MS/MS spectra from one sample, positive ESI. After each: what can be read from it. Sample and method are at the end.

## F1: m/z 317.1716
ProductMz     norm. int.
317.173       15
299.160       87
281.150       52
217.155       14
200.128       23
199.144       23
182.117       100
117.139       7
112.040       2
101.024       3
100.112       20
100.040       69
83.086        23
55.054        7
Likely O=C(O)CCC(=O)NCCCCCCNC(=O)CCC(=O)O (C14H24N2O6, [M+H]+). Class: Carboxylic acids and derivatives. Eluted at 185 s.
Peak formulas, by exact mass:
- m/z 55.054 C4H7+
- m/z 83.086 C6H11+
- m/z 100.040 C4H6NO2+
- m/z 100.112 C6H14N+
- m/z 117.139 C6H17N2+
- m/z 182.117 C10H16NO2+
- m/z 199.144 C10H19N2O2+
- m/z 200.128 C10H18NO3+ from *CCCCCCNC(=O)CCC(=O)O
- m/z 217.155 C10H21N2O3+ from *NCCCCCCNC(=O)CCC(=O)O
- m/z 281.150 C14H21N2O4+ loss of 2 H2O
- m/z 299.160 C14H23N2O5+ loss of H2O
- m/z 317.173 C14H25N2O6+ (precursor)
Chance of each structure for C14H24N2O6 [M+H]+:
- O=C(O)CCC(=O)NCCCCCCNC(=O)CCC(=O)O (0.71)
- other (0.29)

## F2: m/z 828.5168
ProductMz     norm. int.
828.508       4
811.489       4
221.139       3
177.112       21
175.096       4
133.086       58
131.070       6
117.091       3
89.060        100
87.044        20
Likely OCCOCCOCCOCCOCCOCCOCCOCCOCCOCCOCCOCCOCCOCCOCCOCCOCCOCCO (C36H74O19, [M+NH4]+). Class: Organooxygen compounds. Eluted at 235 s.
Peak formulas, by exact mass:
- m/z 87.044 C4H7O2+
- m/z 89.060 C4H9O2+ from *CCOCCO
- m/z 131.070 C6H11O3+
- m/z 133.086 C6H13O3+ from *CCOCCOCCO
- m/z 175.096 C8H15O4+
- m/z 177.112 C8H17O4+ from *CCOCCOCCOCCO
- m/z 811.489 C36H75O19+ loss of NH3
- m/z 828.508 C36H78NO19+ (precursor)
Chance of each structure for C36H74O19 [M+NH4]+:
- OCCOCCOCCOCCOCCOCCOCCOCCOCCOCCOCCOCCOCCOCCOCCOCCOCCOCCO (0.70)
- other (0.30)

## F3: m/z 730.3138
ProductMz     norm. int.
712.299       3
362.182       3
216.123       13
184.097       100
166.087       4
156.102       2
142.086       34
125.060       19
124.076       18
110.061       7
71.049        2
Likely formula C30H51NO19 ([M+H]+, ion C30H52NO19+). Class: Organooxygen compounds. Eluted at 169 s.
Peak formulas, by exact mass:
- m/z 110.061 C6H8NO+
- m/z 124.076 C7H10NO+
- m/z 125.060 C7H9O2+
- m/z 142.086 C7H12NO2+
- m/z 184.097 C9H14NO3+
- m/z 216.123 C10H18NO4+

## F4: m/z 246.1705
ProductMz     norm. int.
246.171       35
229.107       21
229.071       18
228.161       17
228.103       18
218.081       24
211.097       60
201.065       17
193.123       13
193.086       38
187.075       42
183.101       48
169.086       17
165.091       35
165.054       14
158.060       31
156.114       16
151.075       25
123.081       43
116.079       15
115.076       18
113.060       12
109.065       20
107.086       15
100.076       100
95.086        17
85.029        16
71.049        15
Composition C12H24NO4+; not identified further. This scan alone may not settle the call. Eluted at 179 s.
Peak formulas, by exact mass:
- m/z 71.049 C4H7O+
- m/z 85.029 C4H5O2+
- m/z 95.086 C7H11+
- m/z 107.086 C8H11+
- m/z 109.065 C7H9O+
- m/z 113.060 C6H9O2+
- m/z 115.076 C6H11O2+
- m/z 123.081 C8H11O+
- m/z 151.075 C9H11O2+ loss of C3H13NO2
- m/z 165.091 C10H13O2+ loss of C2H11NO2
- m/z 169.086 C9H13O3+ loss of C3H11NO
- m/z 183.101 C10H15O3+ loss of C2H9NO
- m/z 193.123 C12H17O2+ loss of 2 H2O + NH3
- m/z 228.161 C12H22NO3+ loss of H2O
- m/z 246.171 C12H24NO4+ (precursor)

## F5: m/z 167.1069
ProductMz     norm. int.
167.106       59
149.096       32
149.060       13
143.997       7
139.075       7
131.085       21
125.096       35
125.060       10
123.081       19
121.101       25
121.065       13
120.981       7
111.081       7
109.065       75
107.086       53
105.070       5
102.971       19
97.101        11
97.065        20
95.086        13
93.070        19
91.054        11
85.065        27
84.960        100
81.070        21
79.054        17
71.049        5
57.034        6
Composition C10H15O2+; not identified further. Eluted at 181 s.
Peak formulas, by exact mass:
- m/z 57.034 C3H5O+
- m/z 71.049 C4H7O+ loss of C6H8O
- m/z 79.054 C6H7+ loss of C4H8O2
- m/z 81.070 C6H9+ loss of C4H6O2
- m/z 85.065 C5H9O+ loss of C5H6O
- m/z 91.054 C7H7+ loss of C3H8O2
- m/z 93.070 C7H9+ loss of C3H6O2
- m/z 95.086 C7H11+ loss of C3H4O2
- m/z 97.065 C6H9O+ loss of C4H6O
- m/z 97.101 C7H13+ loss of C3H2O2
- m/z 105.070 C8H9+ loss of C2H6O2
- m/z 107.086 C8H11+ loss of C2H4O2
- m/z 109.065 C7H9O+ loss of C3H6O
- m/z 111.081 C7H11O+ loss of C3H4O
- m/z 121.065 C8H9O+ loss of C2H6O
- m/z 121.101 C9H13+ loss of CH2O2
- m/z 123.081 C8H11O+ loss of C2H4O
- m/z 125.060 C7H9O2+ loss of C3H6
- m/z 125.096 C8H13O+ loss of C2H2O
- m/z 131.085 C10H11+ loss of 2 H2O
- m/z 139.075 C8H11O2+ loss of C2H4
- m/z 149.096 C10H13O+ loss of H2O
- m/z 167.106 C10H15O2+ (precursor)

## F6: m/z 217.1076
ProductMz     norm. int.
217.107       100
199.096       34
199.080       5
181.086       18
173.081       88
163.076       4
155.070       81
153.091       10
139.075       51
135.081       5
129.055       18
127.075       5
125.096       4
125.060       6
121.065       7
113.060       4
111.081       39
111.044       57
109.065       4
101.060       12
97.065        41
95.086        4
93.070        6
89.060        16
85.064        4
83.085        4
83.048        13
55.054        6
Likely formula C10H16O5 ([M+H]+, ion C10H17O5+). This scan alone may not settle the call. Eluted at 159 s.
Peak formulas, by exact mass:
- m/z 55.054 C4H7+
- m/z 83.048 C5H7O+
- m/z 83.085 C6H11+
- m/z 85.064 C5H9O+
- m/z 89.060 C4H9O2+
- m/z 93.070 C7H9+
- m/z 95.086 C7H11+
- m/z 97.065 C6H9O+
- m/z 101.060 C5H9O2+
- m/z 109.065 C7H9O+
- m/z 111.044 C6H7O2+
- m/z 111.081 C7H11O+
- m/z 113.060 C6H9O2+
- m/z 121.065 C8H9O+ loss of C2H8O4
- m/z 125.060 C7H9O2+ loss of C3H8O3
- m/z 125.096 C8H13O+ loss of C2H4O4
- m/z 127.075 C7H11O2+ loss of C3H6O3
- m/z 129.055 C6H9O3+ loss of C4H8O2
- m/z 135.081 C9H11O+ loss of CH6O4
- m/z 139.075 C8H11O2+ loss of C2H6O3
- m/z 153.091 C9H13O2+ loss of CH2O2 + H2O
- m/z 155.070 C8H11O3+ loss of C2H6O2
- m/z 163.076 C10H11O2+ loss of 3 H2O
- m/z 173.081 C8H13O4+ loss of C2H4O
- m/z 181.086 C10H13O3+ loss of 2 H2O
- m/z 199.096 C10H15O4+ loss of H2O
- m/z 217.107 C10H17O5+ (precursor)

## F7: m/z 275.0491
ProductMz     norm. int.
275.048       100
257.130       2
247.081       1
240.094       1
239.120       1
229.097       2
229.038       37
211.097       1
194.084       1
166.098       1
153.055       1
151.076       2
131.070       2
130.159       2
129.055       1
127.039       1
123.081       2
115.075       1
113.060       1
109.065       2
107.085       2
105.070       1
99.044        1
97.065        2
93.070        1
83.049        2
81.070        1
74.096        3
Ion formula probably C13H11N2O3S+. This scan alone may not settle the call. Eluted at 180 s.

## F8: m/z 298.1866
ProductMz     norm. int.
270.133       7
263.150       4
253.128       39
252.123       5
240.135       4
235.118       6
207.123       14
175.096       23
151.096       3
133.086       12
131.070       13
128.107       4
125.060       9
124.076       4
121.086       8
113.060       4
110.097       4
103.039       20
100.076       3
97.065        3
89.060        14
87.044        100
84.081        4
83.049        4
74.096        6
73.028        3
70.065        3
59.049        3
Likely formula C12H24O7 ([M+NH4]+, ion C12H28NO7+). This scan alone may not settle the call. Eluted at 168 s.
Peak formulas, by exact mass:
- m/z 87.044 C4H7O2+
- m/z 89.060 C4H9O2+
- m/z 103.039 C4H7O3+
- m/z 121.086 C5H13O3+
- m/z 125.060 C7H9O2+
- m/z 131.070 C6H11O3+
- m/z 133.086 C6H13O3+
- m/z 207.123 C9H19O5+ loss of C3H9NO2
- m/z 235.118 C10H19O6+ loss of C2H9NO
- m/z 253.128 C10H21O7+ loss of C2H7N
Chance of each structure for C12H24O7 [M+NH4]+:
- O=CCOCCOCCOCCOCCOCCO (0.16)
- 1,4,7,10,13,16-hexaoxacyclooctadecan-2-ol, OC1COCCOCCOCCOCCOCCO1 (0.05)
- other (0.79)

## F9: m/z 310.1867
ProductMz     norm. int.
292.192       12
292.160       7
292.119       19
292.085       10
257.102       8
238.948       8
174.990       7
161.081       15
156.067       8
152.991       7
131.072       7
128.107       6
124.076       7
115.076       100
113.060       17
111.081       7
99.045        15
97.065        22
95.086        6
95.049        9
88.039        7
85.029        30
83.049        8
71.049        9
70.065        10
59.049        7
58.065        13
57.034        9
Likely formula C13H24O7 ([M+NH4]+, ion C13H28NO7+). Eluted at 160 s.
Peak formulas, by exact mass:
- m/z 57.034 C3H5O+
- m/z 59.049 C3H7O+
- m/z 71.049 C4H7O+
- m/z 83.049 C5H7O+
- m/z 85.029 C4H5O2+
- m/z 95.049 C6H7O+
- m/z 95.086 C7H11+
- m/z 97.065 C6H9O+
- m/z 99.045 C5H7O2+
- m/z 111.081 C7H11O+
- m/z 113.060 C6H9O2+
- m/z 115.076 C6H11O2+
- m/z 156.067 C7H10NO3+
- m/z 161.081 C7H13O4+
Chance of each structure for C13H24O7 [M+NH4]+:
- COC1CC(OC2C(O)CC(O)OC2C)OC(C)C1O (0.08)
- COC1C(O)C(C)OC(OC2CCC(O)C(C)O2)C1O (in silico) (0.06)
- COC1OC(C)C(O)C(OC2CCC(O)C(C)O2)C1O (0.05)
- COC1C(O)OC(C)C(O)C1OC1CCC(O)C(C)O1 (in silico) (0.03)
- other (0.78)

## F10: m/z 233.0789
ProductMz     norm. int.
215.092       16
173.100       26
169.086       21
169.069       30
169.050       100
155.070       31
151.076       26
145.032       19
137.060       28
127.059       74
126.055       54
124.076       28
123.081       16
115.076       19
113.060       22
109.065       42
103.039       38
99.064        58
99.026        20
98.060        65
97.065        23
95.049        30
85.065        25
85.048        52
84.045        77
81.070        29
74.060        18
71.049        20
Fragments with one fitting formula: 124.076 C7H10NO+, 115.076 C6H11O2+, 113.060 C6H9O2+, 109.065 C7H9O+, 103.039 C4H7O3+, 98.060 C5H8NO+, 97.065 C6H9O+, 95.049 C6H7O+, 84.045 C4H6NO+, 81.070 C6H9+, 74.060 C3H8NO+. Eluted at 154 s.

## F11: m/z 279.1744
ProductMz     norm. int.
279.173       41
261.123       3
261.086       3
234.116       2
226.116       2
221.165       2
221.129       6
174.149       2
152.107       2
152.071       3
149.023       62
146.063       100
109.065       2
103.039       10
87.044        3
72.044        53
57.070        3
Fragments with one fitting formula: 103.039 C4H7O3+, 72.044 C3H6NO+. Ranked ion formulas (unconfirmed): C12H27N2O3S+ (79% of fragment height). Eluted at 172 s.

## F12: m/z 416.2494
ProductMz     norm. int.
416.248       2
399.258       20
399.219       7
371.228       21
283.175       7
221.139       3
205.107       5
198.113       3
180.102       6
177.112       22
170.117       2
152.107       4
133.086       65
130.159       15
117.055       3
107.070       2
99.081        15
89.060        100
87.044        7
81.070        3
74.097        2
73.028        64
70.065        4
Likely formula C17H34O10 ([M+NH4]+, ion C17H38NO10+). Class: Carboxylic acids and derivatives. Eluted at 213 s.
Peak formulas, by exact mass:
- m/z 73.028 C3H5O2+
- m/z 87.044 C4H7O2+
- m/z 89.060 C4H9O2+
- m/z 99.081 C6H11O+
- m/z 133.086 C6H13O3+
- m/z 152.107 C9H14NO+
- m/z 177.112 C8H17O4+
- m/z 180.102 C10H14NO2+
- m/z 205.107 C9H17O5+
- m/z 283.175 C12H27O7+
- m/z 371.228 C16H35O9+ loss of CH3NO
- m/z 416.248 C17H38NO10+ (precursor)
Chance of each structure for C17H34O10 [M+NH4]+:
- O=COCCOCCOCCOCCOCCOCCOCCOCCO (in silico) (0.21)
- other (0.79)

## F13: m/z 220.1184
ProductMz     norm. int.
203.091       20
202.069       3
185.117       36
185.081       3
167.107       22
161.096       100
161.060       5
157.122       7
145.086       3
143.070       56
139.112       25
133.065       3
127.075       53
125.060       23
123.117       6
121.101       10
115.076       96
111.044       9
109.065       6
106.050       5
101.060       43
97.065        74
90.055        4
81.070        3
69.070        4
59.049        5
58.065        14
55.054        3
Likely formula C9H14O5 ([M+NH4]+, ion C9H18NO5+). Eluted at 203 s.
Peak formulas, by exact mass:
- m/z 59.049 C3H7O+
- m/z 97.065 C6H9O+
- m/z 101.060 C5H9O2+
- m/z 109.065 C7H9O+
- m/z 111.044 C6H7O2+
- m/z 115.076 C6H11O2+
- m/z 125.060 C7H9O2+ loss of C2H9NO3
- m/z 127.075 C7H11O2+ loss of C2H7NO3
- m/z 143.070 C7H11O3+ loss of C2H7NO2
- m/z 203.091 C9H15O5+ loss of NH3

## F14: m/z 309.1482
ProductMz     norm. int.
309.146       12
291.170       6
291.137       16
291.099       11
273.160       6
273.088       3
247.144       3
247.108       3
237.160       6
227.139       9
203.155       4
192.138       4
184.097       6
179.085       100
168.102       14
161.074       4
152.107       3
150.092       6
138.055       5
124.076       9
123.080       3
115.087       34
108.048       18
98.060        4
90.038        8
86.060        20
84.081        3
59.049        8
Likely formula C12H24N2O5S ([M+H]+, ion C12H25N2O5S+). Class: Carboxylic acids and derivatives. This scan alone may not settle the call. Eluted at 149 s.
Peak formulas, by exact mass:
- m/z 59.049 C3H7O+
- m/z 86.060 C4H8NO+
- m/z 90.038 C3H8NS+
- m/z 98.060 C5H8NO+
- m/z 108.048 C3H10NOS+
- m/z 115.087 C5H11N2O+
- m/z 124.076 C7H10NO+
- m/z 138.055 C7H8NO2+
- m/z 150.092 C9H12NO+
- m/z 161.074 C6H13N2OS+
- m/z 168.102 C9H14NO2+
- m/z 179.085 C6H15N2O2S+
- m/z 184.097 C9H14NO3+
- m/z 227.139 C11H19N2O3+ loss of CH6O2S
- m/z 291.137 C12H23N2O4S+ loss of H2O
- m/z 309.146 C12H25N2O5S+ (precursor)

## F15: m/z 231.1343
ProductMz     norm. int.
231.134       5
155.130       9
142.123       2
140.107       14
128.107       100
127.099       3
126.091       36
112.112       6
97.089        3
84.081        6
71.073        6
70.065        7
Likely formula C10H18N2O4 ([M+H]+, ion C10H19N2O4+). Eluted at 150 s.
Peak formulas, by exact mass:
- m/z 70.065 C4H8N+
- m/z 84.081 C5H10N+
- m/z 112.112 C7H14N+
- m/z 126.091 C7H12NO+
- m/z 128.107 C7H14NO+
- m/z 140.107 C8H14NO+ loss of C2H5NO3
- m/z 231.134 C10H19N2O4+ (precursor)

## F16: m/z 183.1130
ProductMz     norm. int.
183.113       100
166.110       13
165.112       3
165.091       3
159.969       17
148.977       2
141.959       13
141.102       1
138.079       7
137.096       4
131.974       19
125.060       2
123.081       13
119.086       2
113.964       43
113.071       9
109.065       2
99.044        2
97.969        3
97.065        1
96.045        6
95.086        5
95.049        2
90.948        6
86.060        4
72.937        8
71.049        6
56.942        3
Reads as inorganic or metal-containing ion. Eluted at 174 s.

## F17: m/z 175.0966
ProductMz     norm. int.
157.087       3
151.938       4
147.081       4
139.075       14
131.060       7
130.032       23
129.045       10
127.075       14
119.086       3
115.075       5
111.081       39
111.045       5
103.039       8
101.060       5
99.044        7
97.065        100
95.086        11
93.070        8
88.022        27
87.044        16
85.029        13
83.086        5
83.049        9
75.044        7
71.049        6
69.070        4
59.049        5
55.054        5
Likely formula C8H14O4 ([M+H]+, ion C8H15O4+). Eluted at 159 s.
Peak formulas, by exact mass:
- m/z 55.054 C4H7+
- m/z 59.049 C3H7O+
- m/z 71.049 C4H7O+
- m/z 75.044 C3H7O2+
- m/z 83.049 C5H7O+ loss of C3H8O3
- m/z 83.086 C6H11+ loss of C2H4O4
- m/z 85.029 C4H5O2+ loss of C4H10O2
- m/z 87.044 C4H7O2+ loss of C4H8O2
- m/z 93.070 C7H9+ loss of CH6O4
- m/z 95.086 C7H11+ loss of CH4O4
- m/z 97.065 C6H9O+ loss of C2H6O3
- m/z 99.044 C5H7O2+ loss of C3H8O2
- m/z 101.060 C5H9O2+ loss of C3H6O2
- m/z 103.039 C4H7O3+ loss of C4H8O
- m/z 111.045 C6H7O2+ loss of C2H8O2
- m/z 111.081 C7H11O+ loss of CH2O2 + H2O
- m/z 115.075 C6H11O2+ loss of C2H4O2
- m/z 127.075 C7H11O2+ loss of CH4O2
- m/z 139.075 C8H11O2+ loss of 2 H2O

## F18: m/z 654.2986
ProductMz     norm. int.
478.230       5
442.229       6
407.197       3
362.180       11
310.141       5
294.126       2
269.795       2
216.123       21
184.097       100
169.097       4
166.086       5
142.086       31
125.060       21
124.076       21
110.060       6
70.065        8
Ion formula probably C28H48NO16+. This ion alone may not settle the call. Eluted at 160 s.
Peak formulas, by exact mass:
- m/z 70.065 C4H8N+
- m/z 110.060 C6H8NO+
- m/z 124.076 C7H10NO+
- m/z 125.060 C7H9O2+
- m/z 142.086 C7H12NO2+
- m/z 166.086 C9H12NO2+
- m/z 184.097 C9H14NO3+
- m/z 216.123 C10H18NO4+
- m/z 362.180 C16H28NO8+
- m/z 442.229 C18H36NO11+
- m/z 478.230 C21H36NO11+

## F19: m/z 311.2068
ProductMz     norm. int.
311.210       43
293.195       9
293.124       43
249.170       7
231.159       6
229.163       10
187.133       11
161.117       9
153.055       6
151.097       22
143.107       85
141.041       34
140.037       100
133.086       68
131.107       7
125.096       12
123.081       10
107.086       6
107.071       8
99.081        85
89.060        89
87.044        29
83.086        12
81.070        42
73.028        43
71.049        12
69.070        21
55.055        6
Likely formula C14H30O7 ([M+H]+, ion C14H31O7+). Eluted at 210 s.
Peak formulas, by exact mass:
- m/z 55.055 C4H7+
- m/z 69.070 C5H9+
- m/z 71.049 C4H7O+
- m/z 73.028 C3H5O2+
- m/z 81.070 C6H9+
- m/z 83.086 C6H11+
- m/z 87.044 C4H7O2+
- m/z 89.060 C4H9O2+
- m/z 99.081 C6H11O+
- m/z 107.071 C4H11O3+
- m/z 107.086 C8H11+
- m/z 123.081 C8H11O+
- m/z 125.096 C8H13O+
- m/z 131.107 C7H15O2+
- m/z 133.086 C6H13O3+
- m/z 143.107 C8H15O2+
- m/z 151.097 C6H15O4+
- m/z 153.055 C8H9O3+
- m/z 161.117 C8H17O3+
- m/z 231.159 C12H23O4+ loss of C2H8O3
- m/z 249.170 C12H25O5+ loss of C2H6O2
- m/z 293.195 C14H29O6+ loss of H2O
- m/z 311.210 C14H31O7+ (precursor)
Chance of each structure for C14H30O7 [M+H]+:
- CCC(CO)(COCCO)COCCOCCOCCO (in silico) (0.13)
- CCC(CO)(CO)COCCOCCOCCOCCO (0.04)
- other (0.83)

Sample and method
Source given for the study: Cyanobacteria
Mass spectrometer: Q Exactive
Study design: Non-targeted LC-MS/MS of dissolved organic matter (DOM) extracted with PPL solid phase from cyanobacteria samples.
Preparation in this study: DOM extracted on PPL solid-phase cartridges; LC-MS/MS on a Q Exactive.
Extract: PPL solid phase extraction
Material: dissolved organic matter PPL extract
Title: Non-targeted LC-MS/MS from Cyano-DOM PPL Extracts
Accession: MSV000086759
